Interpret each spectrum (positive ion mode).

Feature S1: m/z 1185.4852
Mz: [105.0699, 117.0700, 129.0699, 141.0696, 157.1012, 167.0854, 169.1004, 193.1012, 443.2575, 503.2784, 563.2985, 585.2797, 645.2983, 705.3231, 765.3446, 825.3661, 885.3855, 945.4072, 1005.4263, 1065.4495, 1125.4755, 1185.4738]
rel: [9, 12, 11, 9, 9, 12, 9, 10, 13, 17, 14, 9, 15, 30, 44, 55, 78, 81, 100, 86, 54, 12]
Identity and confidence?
By mass alone: 169.1004 C13H13+, 157.1012 C12H13+, 141.0696 C11H9+, 129.0699 C10H9+, 117.0700 C9H9+, 105.0699 C8H9+. Eluted at 311 s.

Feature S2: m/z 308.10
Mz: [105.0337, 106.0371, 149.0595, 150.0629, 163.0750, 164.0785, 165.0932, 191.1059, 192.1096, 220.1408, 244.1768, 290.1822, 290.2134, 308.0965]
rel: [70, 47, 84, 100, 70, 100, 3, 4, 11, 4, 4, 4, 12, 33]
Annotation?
Unassigned. Eluted at 315 s.

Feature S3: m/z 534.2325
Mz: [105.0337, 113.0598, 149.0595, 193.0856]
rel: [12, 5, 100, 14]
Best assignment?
By mass alone: 113.0598 C6H9O2+. Eluted at 312 s.

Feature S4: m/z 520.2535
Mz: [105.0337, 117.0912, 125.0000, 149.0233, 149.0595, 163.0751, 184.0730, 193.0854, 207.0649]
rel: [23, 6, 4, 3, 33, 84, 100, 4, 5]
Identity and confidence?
By mass alone: 117.0912 C6H13O2+. Eluted at 306 s.

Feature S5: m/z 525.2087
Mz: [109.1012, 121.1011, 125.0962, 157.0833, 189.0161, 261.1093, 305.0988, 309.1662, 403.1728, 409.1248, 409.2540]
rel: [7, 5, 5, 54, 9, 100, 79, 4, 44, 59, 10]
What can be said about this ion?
By mass alone: 125.0962 C8H13O+, 109.1012 C8H13+. Eluted at 307 s.

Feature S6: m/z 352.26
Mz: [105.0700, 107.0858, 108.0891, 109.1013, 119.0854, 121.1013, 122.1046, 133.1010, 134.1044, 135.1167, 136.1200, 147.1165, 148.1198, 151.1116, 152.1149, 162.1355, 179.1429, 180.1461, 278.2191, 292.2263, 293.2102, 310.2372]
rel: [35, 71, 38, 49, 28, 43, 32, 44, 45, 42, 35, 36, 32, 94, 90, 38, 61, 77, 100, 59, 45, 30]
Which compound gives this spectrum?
By mass alone: 151.1116 C10H15O+, 147.1165 C11H15+, 135.1167 C10H15+, 133.1010 C10H13+, 119.0854 C9H11+, 109.1013 C8H13+, 107.0858 C8H11+, 105.0700 C8H9+. Eluted at 309 s.

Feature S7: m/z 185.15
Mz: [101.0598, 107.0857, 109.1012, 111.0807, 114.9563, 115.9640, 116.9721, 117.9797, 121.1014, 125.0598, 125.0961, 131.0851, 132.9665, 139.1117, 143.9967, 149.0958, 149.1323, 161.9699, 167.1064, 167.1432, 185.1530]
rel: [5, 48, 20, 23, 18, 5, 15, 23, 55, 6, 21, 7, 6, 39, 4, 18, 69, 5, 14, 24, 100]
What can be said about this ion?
No confident match or formula. Eluted at 311 s.

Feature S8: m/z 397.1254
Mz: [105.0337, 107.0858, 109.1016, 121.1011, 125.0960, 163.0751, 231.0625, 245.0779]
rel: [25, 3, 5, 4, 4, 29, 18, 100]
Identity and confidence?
By mass alone: 109.1016 C8H13+. Eluted at 308 s.

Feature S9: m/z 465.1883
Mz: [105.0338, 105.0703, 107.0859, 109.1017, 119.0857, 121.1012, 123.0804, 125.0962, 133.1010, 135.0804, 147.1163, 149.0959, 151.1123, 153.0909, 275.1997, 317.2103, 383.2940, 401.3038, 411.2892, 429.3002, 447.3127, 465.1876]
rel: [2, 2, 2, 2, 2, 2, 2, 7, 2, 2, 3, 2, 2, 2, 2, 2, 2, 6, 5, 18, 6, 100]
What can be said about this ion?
By mass alone: 149.0959 C10H13O+, 147.1163 C11H15+, 135.0804 C9H11O+, 133.1010 C10H13+, 125.0962 C8H13O+, 123.0804 C8H11O+, 119.0857 C9H11+, 109.1017 C8H13+, 107.0859 C8H11+, 105.0703 C8H9+. Eluted at 313 s.

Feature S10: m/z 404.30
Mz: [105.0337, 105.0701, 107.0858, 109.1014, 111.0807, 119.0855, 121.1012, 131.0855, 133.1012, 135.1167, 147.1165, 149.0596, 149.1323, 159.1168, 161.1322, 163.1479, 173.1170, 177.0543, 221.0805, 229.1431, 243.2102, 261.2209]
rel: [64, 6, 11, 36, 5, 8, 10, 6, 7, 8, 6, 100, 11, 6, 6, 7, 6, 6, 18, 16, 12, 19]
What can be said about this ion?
By mass alone: 173.1170 C9H17O3+, 163.1479 C12H19+, 161.1322 C12H17+, 159.1168 C12H15+, 149.1323 C11H17+, 147.1165 C11H15+, 135.1167 C10H15+, 133.1012 C10H13+, 131.0855 C10H11+, 119.0855 C9H11+, 109.1014 C8H13+, 107.0858 C8H11+, 105.0701 C8H9+. Eluted at 309 s.

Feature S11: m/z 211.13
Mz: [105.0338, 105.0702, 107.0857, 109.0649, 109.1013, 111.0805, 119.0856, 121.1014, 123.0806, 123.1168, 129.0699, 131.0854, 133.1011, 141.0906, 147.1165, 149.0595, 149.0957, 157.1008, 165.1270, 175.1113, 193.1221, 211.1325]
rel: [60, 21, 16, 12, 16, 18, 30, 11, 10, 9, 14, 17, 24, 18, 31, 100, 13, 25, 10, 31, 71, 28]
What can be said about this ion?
By mass alone: 141.0906 C8H13O2+. Eluted at 310 s.

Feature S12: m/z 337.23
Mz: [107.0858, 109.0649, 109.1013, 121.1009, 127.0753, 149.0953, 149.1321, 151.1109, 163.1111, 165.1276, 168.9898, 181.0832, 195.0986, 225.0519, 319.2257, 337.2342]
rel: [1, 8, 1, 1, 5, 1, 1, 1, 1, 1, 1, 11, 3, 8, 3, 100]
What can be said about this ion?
By mass alone: 165.1276 C11H17O+, 149.1321 C11H17+, 127.0753 C7H11O2+, 109.1013 C8H13+, 109.0649 C7H9O+, 107.0858 C8H11+. Eluted at 307 s.

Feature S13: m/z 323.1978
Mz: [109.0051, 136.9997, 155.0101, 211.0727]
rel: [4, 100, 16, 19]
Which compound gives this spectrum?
Unknown. Eluted at 313 s.

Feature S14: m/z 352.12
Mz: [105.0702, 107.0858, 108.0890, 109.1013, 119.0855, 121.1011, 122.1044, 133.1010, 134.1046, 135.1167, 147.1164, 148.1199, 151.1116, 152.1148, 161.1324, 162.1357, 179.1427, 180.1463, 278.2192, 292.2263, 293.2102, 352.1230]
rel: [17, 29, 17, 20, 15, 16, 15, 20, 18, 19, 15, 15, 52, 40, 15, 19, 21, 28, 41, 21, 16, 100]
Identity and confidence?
By mass alone: 161.1324 C12H17+, 151.1116 C10H15O+, 147.1164 C11H15+, 135.1167 C10H15+, 133.1010 C10H13+, 119.0855 C9H11+, 109.1013 C8H13+, 107.0858 C8H11+, 105.0702 C8H9+. Eluted at 309 s.

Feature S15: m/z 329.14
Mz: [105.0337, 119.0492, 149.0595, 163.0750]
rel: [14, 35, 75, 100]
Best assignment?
Unassigned. Eluted at 307 s.

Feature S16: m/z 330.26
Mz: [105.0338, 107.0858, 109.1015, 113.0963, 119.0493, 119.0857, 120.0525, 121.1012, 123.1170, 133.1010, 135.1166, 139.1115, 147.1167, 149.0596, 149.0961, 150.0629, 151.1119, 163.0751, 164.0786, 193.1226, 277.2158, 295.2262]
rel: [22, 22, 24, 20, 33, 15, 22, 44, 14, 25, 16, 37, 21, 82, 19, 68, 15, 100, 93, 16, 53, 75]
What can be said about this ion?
By mass alone: 123.1170 C9H15+, 119.0857 C9H11+, 113.0963 C7H13O+, 109.1015 C8H13+, 107.0858 C8H11+. Eluted at 306 s.

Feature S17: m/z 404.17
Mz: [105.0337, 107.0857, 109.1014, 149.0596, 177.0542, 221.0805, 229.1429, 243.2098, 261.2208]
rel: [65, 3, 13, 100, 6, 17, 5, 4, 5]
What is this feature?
By mass alone: 109.1014 C8H13+. Eluted at 311 s.

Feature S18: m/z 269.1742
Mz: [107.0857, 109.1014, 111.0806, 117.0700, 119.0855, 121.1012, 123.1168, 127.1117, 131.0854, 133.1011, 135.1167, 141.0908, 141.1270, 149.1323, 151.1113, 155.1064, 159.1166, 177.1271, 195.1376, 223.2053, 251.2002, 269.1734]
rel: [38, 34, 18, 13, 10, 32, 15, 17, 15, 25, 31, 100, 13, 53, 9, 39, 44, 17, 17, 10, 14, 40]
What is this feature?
By mass alone: 155.1064 C9H15O2+, 151.1113 C10H15O+, 149.1323 C11H17+, 141.1270 C9H17O+, 141.0908 C8H13O2+, 135.1167 C10H15+, 133.1011 C10H13+, 127.1117 C8H15O+, 123.1168 C9H15+, 119.0855 C9H11+, 111.0806 C7H11O+, 109.1014 C8H13+, 107.0857 C8H11+. Eluted at 308 s.

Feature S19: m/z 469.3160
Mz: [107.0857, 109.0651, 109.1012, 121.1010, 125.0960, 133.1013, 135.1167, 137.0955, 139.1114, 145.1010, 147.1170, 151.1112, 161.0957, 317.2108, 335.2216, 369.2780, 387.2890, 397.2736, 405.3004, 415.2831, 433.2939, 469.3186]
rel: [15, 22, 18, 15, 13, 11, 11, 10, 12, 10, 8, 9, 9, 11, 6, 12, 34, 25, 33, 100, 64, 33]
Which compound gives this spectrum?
By mass alone: 147.1170 C11H15+, 145.1010 C11H13+, 139.1114 C9H15O+, 135.1167 C10H15+, 133.1013 C10H13+, 125.0960 C8H13O+, 109.1012 C8H13+, 109.0651 C7H9O+, 107.0857 C8H11+. Eluted at 307 s.

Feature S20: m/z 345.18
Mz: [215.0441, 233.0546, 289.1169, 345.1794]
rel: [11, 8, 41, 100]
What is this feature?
No annotation. Eluted at 314 s.

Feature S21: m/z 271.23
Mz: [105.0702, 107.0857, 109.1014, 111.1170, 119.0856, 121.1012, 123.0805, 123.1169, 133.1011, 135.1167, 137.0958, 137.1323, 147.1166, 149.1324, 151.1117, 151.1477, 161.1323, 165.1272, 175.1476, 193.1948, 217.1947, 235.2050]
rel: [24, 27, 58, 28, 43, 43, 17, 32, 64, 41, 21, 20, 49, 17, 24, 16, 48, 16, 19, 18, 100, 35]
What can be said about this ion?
No annotation. Eluted at 314 s.

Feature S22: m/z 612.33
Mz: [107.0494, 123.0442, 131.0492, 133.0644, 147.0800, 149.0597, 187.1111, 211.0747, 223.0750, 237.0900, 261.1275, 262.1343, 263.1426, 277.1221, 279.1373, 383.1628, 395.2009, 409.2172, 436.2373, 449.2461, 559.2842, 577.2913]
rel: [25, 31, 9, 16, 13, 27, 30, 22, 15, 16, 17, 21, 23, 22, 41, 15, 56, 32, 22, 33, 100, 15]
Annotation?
By mass alone: 123.0442 C7H7O2+, 107.0494 C7H7O+. Eluted at 309 s.

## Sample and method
The study covers: Homo sapiens, Felis catus
Instrument: qExactive
Extract: 70% methanol swab extract
Method: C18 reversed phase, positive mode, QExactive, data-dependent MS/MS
Study: Fermentation Festival Samples GNPS
Tags: Fermentation
